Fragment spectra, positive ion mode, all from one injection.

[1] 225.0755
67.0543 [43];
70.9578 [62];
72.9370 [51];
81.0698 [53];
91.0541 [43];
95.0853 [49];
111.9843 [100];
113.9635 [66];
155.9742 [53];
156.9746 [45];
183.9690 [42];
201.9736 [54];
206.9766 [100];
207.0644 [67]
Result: Ion formula C11H13O5+; adduct and structure open. This scan alone may not settle the call. Retention time: 6.5 min.

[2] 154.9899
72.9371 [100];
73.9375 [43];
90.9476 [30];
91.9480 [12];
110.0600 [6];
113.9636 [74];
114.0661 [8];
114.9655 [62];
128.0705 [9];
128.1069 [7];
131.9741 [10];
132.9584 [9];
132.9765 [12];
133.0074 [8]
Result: Probably not a sample metabolite as such: iron adduct ion, FeC4H7N2O+. (p = 0.95). Retention time: 6.5 min.

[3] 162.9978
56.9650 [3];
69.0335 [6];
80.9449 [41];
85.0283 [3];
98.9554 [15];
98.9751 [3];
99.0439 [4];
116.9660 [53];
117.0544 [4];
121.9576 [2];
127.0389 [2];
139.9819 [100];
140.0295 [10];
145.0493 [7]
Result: Likely inorganic or metal-containing ion. This scan alone may not settle the call. (p = 0.78). Retention time: 6.5 min.

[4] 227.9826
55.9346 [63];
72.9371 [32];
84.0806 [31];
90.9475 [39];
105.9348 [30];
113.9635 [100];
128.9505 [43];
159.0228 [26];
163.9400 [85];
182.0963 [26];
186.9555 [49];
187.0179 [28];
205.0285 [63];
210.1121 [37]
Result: Probably not a sample metabolite as such: iron adduct ion, FeC6H8N2O4+. (p = 0.84). Retention time: 6.5 min.

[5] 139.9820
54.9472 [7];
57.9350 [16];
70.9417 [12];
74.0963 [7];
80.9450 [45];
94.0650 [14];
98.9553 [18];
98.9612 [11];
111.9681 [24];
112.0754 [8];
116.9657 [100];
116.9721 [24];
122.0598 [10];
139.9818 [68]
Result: Likely inorganic or metal-containing ion. (p = 0.80). Retention time: 6.5 min.

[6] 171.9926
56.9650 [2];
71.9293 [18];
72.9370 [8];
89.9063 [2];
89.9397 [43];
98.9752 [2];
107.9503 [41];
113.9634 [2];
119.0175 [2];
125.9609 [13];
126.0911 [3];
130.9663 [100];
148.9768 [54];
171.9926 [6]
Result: Likely inorganic or metal-containing ion. (p = 0.80). Retention time: 6.5 min.

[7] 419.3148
53.0028 [3];
57.0701 [40] C4H9+;
66.0910 [2];
71.0855 [73] C5H11+;
85.1011 [37] C6H13+;
114.8820 [2];
147.1044 [3];
149.0233 [100] C8H5O3+;
179.8333 [3];
204.2104 [3];
204.2326 [3]
Result: Ion C26H43O4+, likely [M+H]+ of C26H42O4; structure open. Likely class: Benzene and substituted derivatives. (p = 0.98). Retention time: 6.5 min.
Chance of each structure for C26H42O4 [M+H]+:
Diisononyl phthalate, CC(C)CCCCCCOC(=O)c1ccccc1C(=O)OCCCCCCC(C)C 0.30
Bis(3,5,5-trimethylhexyl) phthalate, CC(CCOC(=O)c1ccccc1C(=O)OCCC(C)CC(C)(C)C)CC(C)(C)C 0.05
bis(2,4-dimethylheptyl) benzene-1,2-dicarboxylate, CCCC(C)CC(C)COC(=O)c1ccccc1C(=O)OCC(C)CC(C)CCC 0.03
something else 0.62

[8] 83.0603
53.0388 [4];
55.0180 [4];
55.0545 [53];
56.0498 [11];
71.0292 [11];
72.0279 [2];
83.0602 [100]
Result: Ion C4H7N2+, likely [M+H]+ of C4H6N2; structure open. Retention time: 6.6 min.

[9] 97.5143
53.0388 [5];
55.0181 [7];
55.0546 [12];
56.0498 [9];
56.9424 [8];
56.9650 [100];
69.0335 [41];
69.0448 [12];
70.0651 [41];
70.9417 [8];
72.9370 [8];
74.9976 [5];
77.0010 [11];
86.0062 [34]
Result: Formula: undetermined. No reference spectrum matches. Retention time: 6.6 min.

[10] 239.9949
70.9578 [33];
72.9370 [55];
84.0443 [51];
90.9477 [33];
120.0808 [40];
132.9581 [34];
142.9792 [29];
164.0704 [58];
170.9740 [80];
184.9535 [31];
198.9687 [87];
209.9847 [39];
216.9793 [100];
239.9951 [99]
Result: Likely inorganic or metal-containing ion. (p = 0.80). Retention time: 6.6 min.

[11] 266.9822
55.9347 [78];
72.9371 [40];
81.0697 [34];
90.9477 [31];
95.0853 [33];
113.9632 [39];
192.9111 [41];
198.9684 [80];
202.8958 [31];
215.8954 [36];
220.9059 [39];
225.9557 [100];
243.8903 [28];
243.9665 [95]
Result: Likely inorganic or metal-containing ion. (p = 0.80). Retention time: 6.6 min.

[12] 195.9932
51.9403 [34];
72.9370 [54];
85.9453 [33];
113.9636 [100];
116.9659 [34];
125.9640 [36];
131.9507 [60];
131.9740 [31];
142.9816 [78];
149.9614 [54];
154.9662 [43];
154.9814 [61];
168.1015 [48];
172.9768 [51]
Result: Likely inorganic or metal-containing ion. (p = 0.80). Retention time: 6.6 min.

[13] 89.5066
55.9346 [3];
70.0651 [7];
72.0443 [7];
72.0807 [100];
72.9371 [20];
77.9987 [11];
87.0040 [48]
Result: Formula: undetermined. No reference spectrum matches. Retention time: 6.6 min.

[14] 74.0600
56.0497 [78] C3H6N+ loss of H2O;
57.0337 [29] C3H5O+ loss of NH3;
57.0701 [3];
74.0600 [100] C3H8NO+ precursor
Result: Tentatively Aminoacetone, CC(=O)CN (C3H7NO, [M+H]+). (p = 0.52). Retention time: 6.6 min.
Chance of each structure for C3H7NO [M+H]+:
Aminoacetone, CC(=O)CN 0.52
something else 0.48

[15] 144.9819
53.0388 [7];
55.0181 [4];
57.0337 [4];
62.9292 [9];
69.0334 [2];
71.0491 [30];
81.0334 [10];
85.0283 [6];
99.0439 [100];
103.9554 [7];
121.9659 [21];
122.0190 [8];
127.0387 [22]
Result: Formula: undetermined. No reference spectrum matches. Retention time: 6.6 min.

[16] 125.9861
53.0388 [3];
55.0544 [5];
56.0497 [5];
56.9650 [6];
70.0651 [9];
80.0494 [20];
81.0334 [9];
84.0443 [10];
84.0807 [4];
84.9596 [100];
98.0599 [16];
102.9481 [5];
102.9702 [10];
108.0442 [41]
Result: Probably not a sample metabolite as such: calcium adduct ion, CaC3H4NO2+. (p = 0.65). Retention time: 6.6 min.

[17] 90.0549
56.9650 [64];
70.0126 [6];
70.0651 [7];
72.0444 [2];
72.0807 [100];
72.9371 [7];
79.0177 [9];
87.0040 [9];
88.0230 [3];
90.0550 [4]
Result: Ion formula C3H8NO2+; adduct and structure open. Much of the strong signal is not assigned to this ion. Retention time: 6.6 min.

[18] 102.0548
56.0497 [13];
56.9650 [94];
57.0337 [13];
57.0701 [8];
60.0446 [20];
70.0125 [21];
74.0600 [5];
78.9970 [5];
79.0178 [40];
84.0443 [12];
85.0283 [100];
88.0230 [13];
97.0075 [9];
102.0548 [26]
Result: Best ion formula, uncertain: C4H8NO2+. Retention time: 6.6 min.

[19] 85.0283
55.0181 [2] C3H3O+ loss of CH2O;
56.0497 [3];
56.9650 [2];
57.0337 [19] C3H5O+ loss of CO;
57.0531 [5];
57.0701 [1];
67.0543 [3];
68.0494 [1];
71.9518 [1];
85.0283 [100] C4H5O2+ precursor
Result: Ion C4H5O2+, likely [M+H]+ of C4H4O2; structure open. (p = 0.88). Retention time: 6.6 min.

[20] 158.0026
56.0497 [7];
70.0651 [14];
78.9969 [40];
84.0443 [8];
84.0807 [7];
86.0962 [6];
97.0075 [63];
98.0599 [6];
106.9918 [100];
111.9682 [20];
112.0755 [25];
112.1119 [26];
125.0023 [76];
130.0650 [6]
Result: Formula: undetermined. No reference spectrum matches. Retention time: 6.7 min.

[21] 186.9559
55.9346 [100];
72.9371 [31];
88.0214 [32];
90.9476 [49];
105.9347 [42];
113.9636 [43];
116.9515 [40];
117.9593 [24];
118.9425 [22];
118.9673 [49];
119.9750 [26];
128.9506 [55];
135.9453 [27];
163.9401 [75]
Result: Likely inorganic or metal-containing ion. (p = 0.80). Retention time: 6.7 min.

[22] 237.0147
61.0108 [55] C2H5S+;
67.0543 [7];
69.0699 [7];
81.0335 [7] C5H5O+;
81.0699 [8];
86.0058 [18] C3H4NS+;
93.0698 [10];
95.0854 [8];
152.0163 [45] C7H6NOS+ loss of C3H3NS;
177.0115 [77] C8H5N2OS+ loss of C2H4S;
191.0271 [8] C9H7N2OS+ loss of CH2S;
193.9732 [8];
213.9223 [8];
237.0152 [100] C10H9N2OS2+ precursor
Result: Tentatively 2-(4,5-dihydro-1,3-thiazol-2-yl)-1,3-benzothiazol-6-ol, Oc1ccc2nc(C3=NCCS3)sc2c1 (C10H8N2OS2, [M+H]+). Likely class: Benzothiazoles. (p = 0.51). Retention time: 6.7 min.
Chance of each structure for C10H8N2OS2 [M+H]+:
2-(4,5-dihydro-1,3-thiazol-2-yl)-1,3-benzothiazol-6-ol, Oc1ccc2nc(C3=NCCS3)sc2c1 0.51
2-(4,5-dihydro-1,3-thiazol-2-yl)-1,2-benzothiazol-3-one, O=c1c2ccccc2sn1C1=NCCS1 0.04
2-(4,5-dihydro-1,3-thiazol-2-yl)-1,3-benzothiazol-4-ol, Oc1cccc2sc(C3=NCCS3)nc12 0.04
something else 0.41

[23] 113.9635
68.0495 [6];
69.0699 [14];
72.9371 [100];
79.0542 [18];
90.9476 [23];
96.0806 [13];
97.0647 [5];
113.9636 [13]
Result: Probably not a sample metabolite as such: iron adduct ion, FeC2H4NO+. (p = 0.97). Retention time: 6.7 min.

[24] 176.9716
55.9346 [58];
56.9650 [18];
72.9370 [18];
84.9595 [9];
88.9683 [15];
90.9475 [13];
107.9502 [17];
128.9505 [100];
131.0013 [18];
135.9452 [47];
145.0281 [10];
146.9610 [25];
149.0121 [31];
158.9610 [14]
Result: Likely inorganic or metal-containing ion. (p = 0.80). Retention time: 6.7 min.

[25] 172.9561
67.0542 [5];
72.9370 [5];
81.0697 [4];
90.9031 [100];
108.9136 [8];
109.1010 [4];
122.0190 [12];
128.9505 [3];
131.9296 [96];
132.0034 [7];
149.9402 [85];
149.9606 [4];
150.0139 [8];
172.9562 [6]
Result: Likely inorganic or metal-containing ion. (p = 0.80). Retention time: 6.7 min.

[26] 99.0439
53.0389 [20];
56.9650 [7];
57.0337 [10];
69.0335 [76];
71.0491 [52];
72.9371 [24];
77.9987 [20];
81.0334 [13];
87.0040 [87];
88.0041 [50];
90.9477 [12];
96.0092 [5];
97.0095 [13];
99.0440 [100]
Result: Best ion formula, uncertain: C5H7O2+. Retention time: 6.7 min.

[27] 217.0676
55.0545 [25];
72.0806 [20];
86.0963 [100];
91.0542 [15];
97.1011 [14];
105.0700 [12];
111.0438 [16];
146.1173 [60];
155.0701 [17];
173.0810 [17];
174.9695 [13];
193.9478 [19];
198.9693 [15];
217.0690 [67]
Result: Small ions: 105.0700 C8H9+, 91.0542 C7H7+, 55.0545 C4H7+. Formula: undetermined. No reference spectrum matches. Retention time: 6.7 min.

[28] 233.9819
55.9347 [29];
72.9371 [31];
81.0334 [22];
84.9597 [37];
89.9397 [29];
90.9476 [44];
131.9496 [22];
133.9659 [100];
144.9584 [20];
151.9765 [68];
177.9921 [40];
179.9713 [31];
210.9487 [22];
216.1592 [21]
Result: Likely inorganic or metal-containing ion. (p = 0.80). Retention time: 6.7 min.

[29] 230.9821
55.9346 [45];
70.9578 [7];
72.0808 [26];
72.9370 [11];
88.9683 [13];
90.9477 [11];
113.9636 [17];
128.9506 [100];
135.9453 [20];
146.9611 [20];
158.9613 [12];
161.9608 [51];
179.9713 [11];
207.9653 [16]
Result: Likely inorganic or metal-containing ion. (p = 0.80). Retention time: 6.7 min.

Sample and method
Organism: Mus musculus
Acquired on: Q Exactive
Method: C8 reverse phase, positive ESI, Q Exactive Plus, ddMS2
Material: stomach tissue
Study: Mice GIMap Stomach Positive
